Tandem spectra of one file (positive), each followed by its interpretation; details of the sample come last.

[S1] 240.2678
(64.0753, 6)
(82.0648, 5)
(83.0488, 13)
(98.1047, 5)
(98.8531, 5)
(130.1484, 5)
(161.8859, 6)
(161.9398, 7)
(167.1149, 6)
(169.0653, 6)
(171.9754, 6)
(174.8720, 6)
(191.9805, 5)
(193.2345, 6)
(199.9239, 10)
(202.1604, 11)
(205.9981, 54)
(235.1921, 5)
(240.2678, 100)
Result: No confident formula. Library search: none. RT 25.1 min.

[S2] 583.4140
(202.0995, 7)
(202.1510, 13)
(205.9144, 10)
(206.0006, 57)
(206.0868, 11)
(221.1532, 19) <C14H21O2+>
(253.0263, 12)
(266.1498, 7)
(271.2085, 10)
(271.9190, 9)
(271.9381, 9)
(272.0845, 9)
(272.1319, 12)
(272.2200, 10)
(272.2315, 10)
(272.2891, 10)
(273.8205, 14)
(284.0787, 10)
(323.3159, 7)
(324.8649, 7)
(375.2598, 7)
(377.2460, 12)
(391.2433, 8)
(391.2843, 56)
(391.3206, 22) <C25H43O3+ (C15H12 lost)>
(413.7372, 7)
(418.2340, 7)
(449.8235, 9)
(477.3388, 7)
(477.3662, 7)
(491.3515, 100) <C33H47O3+ (C7H8 lost)>
(547.3939, 10) <C40H51O+ (2 H2O lost)>
(553.9289, 7)
(555.4951, 10)
(561.7728, 7)
(565.4034, 68) <C40H53O2+ (H2O lost)>
Result: Tentative composition C40H55O3+. Another ion of the same compound would help confirm this. Confidence 0.66. RT 27.8 min.

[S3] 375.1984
(94.0502, 5)
(127.0211, 2)
(155.0160, 6) <C7H7O2S+>
(195.1012, 1)
(211.0783, 31) <C11H15O2S+ (C11H16O lost)>
(273.8184, 1)
(302.1330, 3)
(319.1354, 38) <C18H23O3S+ (C4H8 lost)>
(358.1952, 100) <C22H30O2S+•>
(358.8763, 1)
(375.1982, 38) <C22H31O3S+ (precursor)>
Result: Likely formula C22H30O3S ([M+H]+, ion C22H31O3S+). Class: Benzene and substituted derivatives. Confidence 0.74. RT 19.0 min.
Chance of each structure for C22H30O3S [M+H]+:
  Cc1cc(O)c(C(C)(C)C)cc1S(=O)c1cc(C(C)(C)C)c(O)cc1C (0.30)
  Cc1cc(S(=O)c2cc(C)c(O)c(C(C)(C)C)c2)cc(C(C)(C)C)c1O (0.18)
  something else (0.52)

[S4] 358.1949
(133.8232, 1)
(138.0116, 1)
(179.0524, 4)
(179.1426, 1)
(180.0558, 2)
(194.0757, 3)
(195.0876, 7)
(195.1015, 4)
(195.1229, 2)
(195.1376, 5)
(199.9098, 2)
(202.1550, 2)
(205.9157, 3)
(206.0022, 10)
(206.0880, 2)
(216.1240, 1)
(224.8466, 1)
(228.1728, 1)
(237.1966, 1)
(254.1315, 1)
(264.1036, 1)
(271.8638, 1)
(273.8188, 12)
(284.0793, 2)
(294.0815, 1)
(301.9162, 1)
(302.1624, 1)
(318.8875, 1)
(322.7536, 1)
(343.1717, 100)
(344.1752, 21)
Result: Ranked ion formulas (unconfirmed): C20H28N3OS+ (35% of fragment height). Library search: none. RT 19.7 min.

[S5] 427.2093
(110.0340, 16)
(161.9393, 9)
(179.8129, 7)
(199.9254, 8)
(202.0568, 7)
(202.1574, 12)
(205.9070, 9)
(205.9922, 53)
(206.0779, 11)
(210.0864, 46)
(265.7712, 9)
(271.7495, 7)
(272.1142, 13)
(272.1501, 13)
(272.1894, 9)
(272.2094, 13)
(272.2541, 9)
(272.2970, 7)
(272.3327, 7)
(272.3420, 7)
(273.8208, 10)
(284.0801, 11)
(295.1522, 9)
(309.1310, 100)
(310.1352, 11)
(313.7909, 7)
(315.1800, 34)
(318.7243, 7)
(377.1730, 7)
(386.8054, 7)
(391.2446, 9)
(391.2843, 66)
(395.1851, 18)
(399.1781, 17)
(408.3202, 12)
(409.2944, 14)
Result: Tentative composition C23H32NaO6+. Another ion of the same compound would help confirm this. RT 24.0 min.

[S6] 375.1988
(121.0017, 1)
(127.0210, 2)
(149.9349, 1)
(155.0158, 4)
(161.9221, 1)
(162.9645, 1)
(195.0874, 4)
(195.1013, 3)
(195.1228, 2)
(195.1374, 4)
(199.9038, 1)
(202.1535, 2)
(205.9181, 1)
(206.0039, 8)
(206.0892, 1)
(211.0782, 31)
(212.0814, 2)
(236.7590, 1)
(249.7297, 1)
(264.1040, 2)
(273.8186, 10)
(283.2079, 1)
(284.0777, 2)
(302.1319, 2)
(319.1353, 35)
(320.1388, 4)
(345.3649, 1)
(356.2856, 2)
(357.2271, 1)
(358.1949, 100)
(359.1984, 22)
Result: Likely formula C22H30O3S ([M+H]+, ion C22H31O3S+). RT 19.7 min.

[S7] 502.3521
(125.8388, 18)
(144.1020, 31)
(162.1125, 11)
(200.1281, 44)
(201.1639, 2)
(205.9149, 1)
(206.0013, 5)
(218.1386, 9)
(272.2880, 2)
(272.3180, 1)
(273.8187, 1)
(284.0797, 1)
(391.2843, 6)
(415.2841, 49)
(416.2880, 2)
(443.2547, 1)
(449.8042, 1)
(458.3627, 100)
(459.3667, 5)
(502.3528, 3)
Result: Precursor loses CO2 to 458.3627. Small ions: 162.1125 C7H16NO3+, 144.1020 C7H14NO2+. Ranked ion formulas (unconfirmed): C30H48NO5+ (69% of fragment height). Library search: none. RT 22.0 min.

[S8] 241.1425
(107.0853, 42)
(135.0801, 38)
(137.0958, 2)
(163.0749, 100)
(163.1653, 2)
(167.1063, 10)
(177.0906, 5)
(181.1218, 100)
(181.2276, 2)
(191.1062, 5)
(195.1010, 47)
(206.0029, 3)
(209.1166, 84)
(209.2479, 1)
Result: Precursor loses CH4O to 209.1166, C2H4O2 to 181.1218. Small ions: 135.0801 C9H11O+, 107.0853 C8H11+. No confident formula. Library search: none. RT 18.3 min.

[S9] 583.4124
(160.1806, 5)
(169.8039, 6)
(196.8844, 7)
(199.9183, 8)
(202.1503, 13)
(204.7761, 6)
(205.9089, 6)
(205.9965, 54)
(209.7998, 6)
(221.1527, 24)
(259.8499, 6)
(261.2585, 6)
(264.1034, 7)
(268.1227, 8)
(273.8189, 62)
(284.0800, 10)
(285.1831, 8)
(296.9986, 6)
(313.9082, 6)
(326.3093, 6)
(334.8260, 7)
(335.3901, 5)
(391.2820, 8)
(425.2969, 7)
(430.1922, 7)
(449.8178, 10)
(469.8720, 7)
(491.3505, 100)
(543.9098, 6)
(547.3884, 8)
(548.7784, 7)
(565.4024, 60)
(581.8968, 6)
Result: Precursor loses H2O to 565.4024. Small ions: 160.1806 C8H22N3+. No confident formula. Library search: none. RT 32.4 min.

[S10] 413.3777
(108.0249, 3)
(122.0313, 3)
(124.0481, 3)
(137.0363, 3)
(161.9290, 5)
(179.9553, 3)
(195.1376, 3)
(199.9116, 4)
(202.1514, 7)
(205.9142, 4)
(205.9994, 25)
(240.7696, 3)
(252.1197, 2)
(253.0134, 4)
(261.2564, 8)
(273.8185, 27)
(283.2407, 3)
(284.0781, 4)
(284.2358, 6)
(305.9914, 3)
(354.6939, 3)
(395.3661, 100) <C29H47+ (H2O lost)>
(395.7014, 3)
(396.3699, 12)
Result: Likely formula C29H48O ([M+H]+, ion C29H49O+). Confidence 0.71. RT 32.6 min.
Chance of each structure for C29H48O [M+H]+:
  4,4-dimethyl-8,14-cholestadien-3beta-ol, CC(C)CCCC(C)C1CC=C2C3=C(CCC21C)C1(C)CCC(O)C(C)(C)C1CC3 (0.26)
  4,4-dimethyl-5alpha-cholesta-8,24-dien-3beta-ol, CC(C)=CCCC(C)C1CCC2C3=C(CCC21C)C1(C)CCC(O)C(C)(C)C1CC3 (0.08)
  something else (0.66)

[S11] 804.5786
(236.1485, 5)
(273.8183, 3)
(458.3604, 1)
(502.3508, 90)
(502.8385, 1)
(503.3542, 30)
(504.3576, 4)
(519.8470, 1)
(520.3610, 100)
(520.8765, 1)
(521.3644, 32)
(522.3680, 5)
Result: The ion is C50H78NO7+. RT 35.4 min.

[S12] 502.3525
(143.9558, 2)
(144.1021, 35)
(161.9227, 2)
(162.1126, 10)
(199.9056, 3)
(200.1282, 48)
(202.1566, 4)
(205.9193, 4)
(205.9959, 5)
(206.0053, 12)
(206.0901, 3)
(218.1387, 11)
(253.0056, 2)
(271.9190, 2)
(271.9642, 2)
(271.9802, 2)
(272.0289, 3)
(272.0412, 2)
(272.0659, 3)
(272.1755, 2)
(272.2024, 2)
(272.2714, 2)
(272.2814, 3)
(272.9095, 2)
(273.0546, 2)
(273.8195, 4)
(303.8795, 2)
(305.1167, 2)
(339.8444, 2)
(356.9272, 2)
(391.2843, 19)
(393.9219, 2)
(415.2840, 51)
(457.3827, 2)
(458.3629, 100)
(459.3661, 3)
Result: Precursor loses CO2 to 458.3629. Ranked ion formulas (unconfirmed): C30H48NO5+ (65% of fragment height). Assuming C30H48NO5+: fragments: 458.3629 C29H48NO3+, 415.2840 C26H39O4+, 391.2843 C24H39O4+, 218.1387 C10H20NO4+, 200.1282 C10H18NO3+, 162.1126 C7H16NO3+, 144.1021 C7H14NO2+. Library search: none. RT 21.5 min.

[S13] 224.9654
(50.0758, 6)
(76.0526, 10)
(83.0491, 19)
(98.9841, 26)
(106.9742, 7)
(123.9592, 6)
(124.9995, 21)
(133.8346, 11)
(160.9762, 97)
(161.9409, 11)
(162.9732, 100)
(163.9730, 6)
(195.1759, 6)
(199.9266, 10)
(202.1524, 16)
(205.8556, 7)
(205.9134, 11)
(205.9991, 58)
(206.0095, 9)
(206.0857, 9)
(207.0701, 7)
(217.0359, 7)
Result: Likely inorganic or metal-containing ion. Confidence 0.80. RT 25.8 min.

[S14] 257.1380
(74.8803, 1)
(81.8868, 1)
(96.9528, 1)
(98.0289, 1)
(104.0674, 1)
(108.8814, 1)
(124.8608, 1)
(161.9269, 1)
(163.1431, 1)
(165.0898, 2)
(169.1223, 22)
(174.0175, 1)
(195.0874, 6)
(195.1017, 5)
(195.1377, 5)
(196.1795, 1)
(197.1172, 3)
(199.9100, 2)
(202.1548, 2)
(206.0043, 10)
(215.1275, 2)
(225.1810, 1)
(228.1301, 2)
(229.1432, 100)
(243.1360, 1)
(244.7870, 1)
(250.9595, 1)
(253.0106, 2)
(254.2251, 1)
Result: Precursor loses CO to 229.1432. Small ions: 169.1223 C10H17O2+. Ranked ion formulas (unconfirmed): C13H21O5+ (52% of fragment height). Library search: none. RT 17.0 min.

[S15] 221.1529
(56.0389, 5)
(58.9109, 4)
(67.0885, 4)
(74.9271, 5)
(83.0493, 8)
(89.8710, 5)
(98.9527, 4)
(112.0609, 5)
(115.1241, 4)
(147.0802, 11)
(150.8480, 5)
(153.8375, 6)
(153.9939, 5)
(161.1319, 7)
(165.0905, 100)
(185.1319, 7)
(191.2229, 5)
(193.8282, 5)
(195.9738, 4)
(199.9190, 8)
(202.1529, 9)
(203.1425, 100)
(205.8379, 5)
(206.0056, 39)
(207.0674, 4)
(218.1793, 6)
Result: Precursor loses H2O to 203.1425, C4H8 to 165.0905. Small ions: 147.0802 C10H11O+, 83.0493 C5H7O+. No confident formula. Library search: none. RT 23.1 min.

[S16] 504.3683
(144.1020, 26) <C7H14NO2+>
(151.0945, 6)
(161.9328, 6)
(162.1128, 11) <C7H16NO3+>
(200.1282, 37) <C10H18NO3+>
(202.1596, 8) <C14H20N+>
(202.9940, 5)
(205.9250, 5)
(206.0013, 14)
(206.0105, 36)
(212.8380, 5)
(218.1397, 10)
(249.7358, 5)
(253.0191, 10)
(265.9497, 5)
(271.2889, 5)
(272.0340, 6)
(272.0503, 6)
(272.0761, 7)
(272.0881, 6)
(272.1875, 12)
(272.2229, 8) <C15H30NO3+>
(272.2480, 7)
(272.2699, 7)
(272.2895, 10)
(273.8199, 10)
(284.0795, 8)
(302.1779, 5)
(334.8257, 7)
(387.2268, 5)
(391.2843, 51) <C24H39O4+ (C6H11NO lost)>
(417.2992, 40) <C26H41O4+ (C4H9NO lost)>
(442.3529, 6)
(449.8108, 10)
(460.3784, 100) <C29H50NO3+ (CO2 lost)>
(461.3834, 10)
Result: Likely formula C30H49NO5 ([M+H]+, ion C30H50NO5+). Confidence 0.73. RT 23.7 min.

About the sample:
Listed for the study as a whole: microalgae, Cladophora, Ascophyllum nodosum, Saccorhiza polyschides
MS platform: LTQ Orbitrap
Study design: Comparative untargeted metabolomics of ethyl acetate extracts from seven seaweeds and many microalgal strains from a culture collection, to explore chemical diversity across algal groups. A second analysis compares strains within genera, including four Dunaliella tertiolecta strains from different environments.
Material: microalgal culture extract
Strain: CCAP 849-1
Extract: ethyl acetate
Project: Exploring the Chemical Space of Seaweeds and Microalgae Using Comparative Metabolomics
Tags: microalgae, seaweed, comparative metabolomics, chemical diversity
